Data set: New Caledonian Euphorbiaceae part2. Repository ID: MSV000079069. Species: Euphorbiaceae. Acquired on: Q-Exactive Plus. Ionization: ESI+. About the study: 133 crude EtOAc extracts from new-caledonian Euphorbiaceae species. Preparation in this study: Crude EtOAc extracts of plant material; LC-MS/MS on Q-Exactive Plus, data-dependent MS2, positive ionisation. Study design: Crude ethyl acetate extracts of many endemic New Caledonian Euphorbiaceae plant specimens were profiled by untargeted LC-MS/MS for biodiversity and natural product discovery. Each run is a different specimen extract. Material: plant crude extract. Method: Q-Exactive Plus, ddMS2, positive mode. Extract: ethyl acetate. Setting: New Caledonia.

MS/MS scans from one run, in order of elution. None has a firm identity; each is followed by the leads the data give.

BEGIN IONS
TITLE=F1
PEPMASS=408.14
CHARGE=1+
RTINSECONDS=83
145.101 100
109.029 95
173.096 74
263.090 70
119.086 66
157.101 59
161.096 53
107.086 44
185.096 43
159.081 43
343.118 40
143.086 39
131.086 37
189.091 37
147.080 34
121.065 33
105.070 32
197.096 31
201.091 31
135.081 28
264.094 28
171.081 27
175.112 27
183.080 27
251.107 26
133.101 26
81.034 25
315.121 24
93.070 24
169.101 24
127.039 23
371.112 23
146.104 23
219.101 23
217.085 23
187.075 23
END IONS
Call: By mass alone: 169.101 C13H13+, 157.101 C12H13+, 145.101 C11H13+, 143.086 C11H11+, 135.081 C9H11O+, 133.101 C10H13+, 131.086 C10H11+, 127.039 C6H7O3+, 121.065 C8H9O+, 119.086 C9H11+, 109.029 C6H5O2+, 107.086 C8H11+, 105.070 C8H9+, 93.070 C7H9+, 81.034 C5H5O+.

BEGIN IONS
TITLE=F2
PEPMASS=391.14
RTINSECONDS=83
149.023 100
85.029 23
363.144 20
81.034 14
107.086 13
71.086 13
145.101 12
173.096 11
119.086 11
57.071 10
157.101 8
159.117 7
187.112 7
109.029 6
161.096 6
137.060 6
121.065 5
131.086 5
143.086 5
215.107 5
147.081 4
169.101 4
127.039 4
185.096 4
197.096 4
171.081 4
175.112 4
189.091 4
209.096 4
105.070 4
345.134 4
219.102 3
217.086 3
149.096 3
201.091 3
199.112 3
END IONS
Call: By mass alone: 159.117 C12H15+, 157.101 C12H13+, 145.101 C11H13+, 137.060 C8H9O2+, 121.065 C8H9O+, 119.086 C9H11+, 109.029 C6H5O2+, 107.086 C8H11+, 85.029 C4H5O2+, 81.034 C5H5O+, 71.086 C5H11+.

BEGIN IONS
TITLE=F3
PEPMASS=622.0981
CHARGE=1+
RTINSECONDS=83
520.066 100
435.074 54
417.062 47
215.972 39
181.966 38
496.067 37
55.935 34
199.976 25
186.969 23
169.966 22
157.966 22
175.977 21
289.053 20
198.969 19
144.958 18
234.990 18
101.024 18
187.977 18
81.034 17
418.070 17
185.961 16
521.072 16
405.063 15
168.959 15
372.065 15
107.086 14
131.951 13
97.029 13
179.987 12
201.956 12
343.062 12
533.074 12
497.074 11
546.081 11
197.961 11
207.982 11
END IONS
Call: By mass alone: 107.086 C8H11+, 101.024 C4H5O3+, 97.029 C5H5O2+, 81.034 C5H5O+.

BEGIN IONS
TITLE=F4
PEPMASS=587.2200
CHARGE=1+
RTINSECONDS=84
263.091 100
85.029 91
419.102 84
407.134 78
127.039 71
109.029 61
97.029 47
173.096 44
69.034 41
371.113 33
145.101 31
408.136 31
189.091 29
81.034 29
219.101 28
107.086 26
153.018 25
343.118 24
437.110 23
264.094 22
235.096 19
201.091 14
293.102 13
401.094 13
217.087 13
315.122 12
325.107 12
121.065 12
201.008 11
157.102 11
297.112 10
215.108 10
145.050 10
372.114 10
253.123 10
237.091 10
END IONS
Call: By mass alone: 157.102 C12H13+, 145.101 C11H13+, 145.050 C6H9O4+, 127.039 C6H7O3+, 121.065 C8H9O+, 109.029 C6H5O2+, 107.086 C8H11+, 97.029 C5H5O2+, 85.029 C4H5O2+, 81.034 C5H5O+, 69.034 C4H5O+.

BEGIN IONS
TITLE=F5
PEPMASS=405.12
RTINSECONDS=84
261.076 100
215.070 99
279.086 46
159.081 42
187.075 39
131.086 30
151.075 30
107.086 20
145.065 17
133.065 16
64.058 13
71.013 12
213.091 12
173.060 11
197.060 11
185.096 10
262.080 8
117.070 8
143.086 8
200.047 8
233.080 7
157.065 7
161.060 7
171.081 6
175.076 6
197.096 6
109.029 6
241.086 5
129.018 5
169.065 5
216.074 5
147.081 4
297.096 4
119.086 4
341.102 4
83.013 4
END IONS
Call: Likely calcium adduct ion: CaC17H23N3O6+. Confidence 0.60.

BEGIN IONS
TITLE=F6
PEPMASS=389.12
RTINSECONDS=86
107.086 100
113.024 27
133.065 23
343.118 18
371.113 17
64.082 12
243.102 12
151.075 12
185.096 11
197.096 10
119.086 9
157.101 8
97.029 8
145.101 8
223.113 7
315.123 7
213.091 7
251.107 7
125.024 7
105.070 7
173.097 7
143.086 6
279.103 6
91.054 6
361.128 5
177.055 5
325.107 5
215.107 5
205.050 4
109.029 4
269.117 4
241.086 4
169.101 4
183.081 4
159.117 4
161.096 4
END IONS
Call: By mass alone: 157.101 C12H13+, 145.101 C11H13+, 143.086 C11H11+, 125.024 C6H5O3+, 119.086 C9H11+, 113.024 C5H5O3+, 107.086 C8H11+, 105.070 C8H9+, 97.029 C5H5O2+, 91.054 C7H7+.

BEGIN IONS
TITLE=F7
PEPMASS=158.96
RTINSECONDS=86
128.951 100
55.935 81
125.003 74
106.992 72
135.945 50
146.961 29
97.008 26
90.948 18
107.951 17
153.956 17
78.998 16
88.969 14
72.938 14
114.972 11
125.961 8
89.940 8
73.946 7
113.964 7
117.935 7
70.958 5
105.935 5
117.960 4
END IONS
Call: Reads as inorganic or metal-containing ion. Confidence 0.80.

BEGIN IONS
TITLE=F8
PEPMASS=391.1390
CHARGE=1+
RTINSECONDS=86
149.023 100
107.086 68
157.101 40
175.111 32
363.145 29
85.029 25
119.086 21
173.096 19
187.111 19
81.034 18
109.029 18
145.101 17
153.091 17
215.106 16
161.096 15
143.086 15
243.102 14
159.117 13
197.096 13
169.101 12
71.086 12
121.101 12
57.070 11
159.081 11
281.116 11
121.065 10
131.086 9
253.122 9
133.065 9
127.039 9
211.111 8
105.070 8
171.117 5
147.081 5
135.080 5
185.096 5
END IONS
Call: By mass alone: 169.101 C13H13+, 159.117 C12H15+, 157.101 C12H13+, 145.101 C11H13+, 143.086 C11H11+, 131.086 C10H11+, 127.039 C6H7O3+, 121.065 C8H9O+, 119.086 C9H11+, 109.029 C6H5O2+, 107.086 C8H11+, 105.070 C8H9+, 85.029 C4H5O2+, 81.034 C5H5O+, 71.086 C5H11+, 57.070 C4H9+.

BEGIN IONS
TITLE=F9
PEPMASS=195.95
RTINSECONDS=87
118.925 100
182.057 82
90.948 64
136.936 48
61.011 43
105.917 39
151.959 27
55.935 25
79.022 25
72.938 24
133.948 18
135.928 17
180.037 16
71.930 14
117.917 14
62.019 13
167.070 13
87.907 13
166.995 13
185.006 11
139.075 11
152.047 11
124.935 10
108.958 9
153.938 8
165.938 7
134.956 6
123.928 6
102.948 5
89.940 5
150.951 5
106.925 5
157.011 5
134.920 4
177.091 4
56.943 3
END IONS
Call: Reads as inorganic or metal-containing ion. Confidence 0.80.

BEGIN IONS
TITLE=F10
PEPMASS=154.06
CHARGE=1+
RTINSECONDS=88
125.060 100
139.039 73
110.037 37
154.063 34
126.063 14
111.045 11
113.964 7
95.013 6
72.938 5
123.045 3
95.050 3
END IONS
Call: By mass alone: 95.013 C5H3O2+.

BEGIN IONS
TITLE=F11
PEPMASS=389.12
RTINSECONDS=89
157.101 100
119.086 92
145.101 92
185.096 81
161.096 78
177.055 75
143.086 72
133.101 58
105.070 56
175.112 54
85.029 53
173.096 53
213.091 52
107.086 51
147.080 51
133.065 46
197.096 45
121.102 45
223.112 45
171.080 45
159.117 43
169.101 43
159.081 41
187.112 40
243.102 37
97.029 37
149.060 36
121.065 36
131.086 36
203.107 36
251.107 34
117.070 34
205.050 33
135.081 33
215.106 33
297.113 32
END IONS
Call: By mass alone: 169.101 C13H13+, 159.117 C12H15+, 157.101 C12H13+, 145.101 C11H13+, 143.086 C11H11+, 135.081 C9H11O+, 133.101 C10H13+, 131.086 C10H11+, 121.065 C8H9O+, 119.086 C9H11+, 117.070 C9H9+, 107.086 C8H11+, 105.070 C8H9+, 97.029 C5H5O2+, 85.029 C4H5O2+.

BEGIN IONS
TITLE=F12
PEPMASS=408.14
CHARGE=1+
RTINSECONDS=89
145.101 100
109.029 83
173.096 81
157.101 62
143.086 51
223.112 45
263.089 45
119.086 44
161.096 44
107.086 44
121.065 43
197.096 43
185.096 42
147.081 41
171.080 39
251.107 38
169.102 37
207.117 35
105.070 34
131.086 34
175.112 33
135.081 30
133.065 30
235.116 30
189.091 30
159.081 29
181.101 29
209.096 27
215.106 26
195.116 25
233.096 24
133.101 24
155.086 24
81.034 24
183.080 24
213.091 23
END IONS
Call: By mass alone: 169.102 C13H13+, 161.096 C11H13O+, 157.101 C12H13+, 155.086 C12H11+, 145.101 C11H13+, 143.086 C11H11+, 135.081 C9H11O+, 133.101 C10H13+, 131.086 C10H11+, 121.065 C8H9O+, 119.086 C9H11+, 109.029 C6H5O2+, 107.086 C8H11+, 105.070 C8H9+, 81.034 C5H5O+.

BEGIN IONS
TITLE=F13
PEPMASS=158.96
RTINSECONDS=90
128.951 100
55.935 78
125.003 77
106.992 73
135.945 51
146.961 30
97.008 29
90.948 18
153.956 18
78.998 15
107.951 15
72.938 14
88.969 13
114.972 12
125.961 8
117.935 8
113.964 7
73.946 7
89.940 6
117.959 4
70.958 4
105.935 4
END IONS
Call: Reads as inorganic or metal-containing ion. Confidence 0.80.

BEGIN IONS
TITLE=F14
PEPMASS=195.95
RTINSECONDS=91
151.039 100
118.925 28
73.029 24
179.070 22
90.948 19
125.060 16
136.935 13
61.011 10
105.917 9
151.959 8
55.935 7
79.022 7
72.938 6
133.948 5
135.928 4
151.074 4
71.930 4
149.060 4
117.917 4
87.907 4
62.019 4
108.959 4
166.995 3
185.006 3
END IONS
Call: Reads as inorganic or metal-containing ion. Confidence 0.80.

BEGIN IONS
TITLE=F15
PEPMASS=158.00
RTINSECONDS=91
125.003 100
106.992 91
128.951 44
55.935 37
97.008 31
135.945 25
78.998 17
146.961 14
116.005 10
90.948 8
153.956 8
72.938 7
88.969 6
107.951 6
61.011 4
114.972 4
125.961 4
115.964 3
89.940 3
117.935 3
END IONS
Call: Reads as inorganic or metal-containing ion. Confidence 0.80.

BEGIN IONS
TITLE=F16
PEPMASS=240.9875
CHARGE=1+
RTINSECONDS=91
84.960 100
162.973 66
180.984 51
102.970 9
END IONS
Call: Reads as inorganic or metal-containing ion. Confidence 0.80.
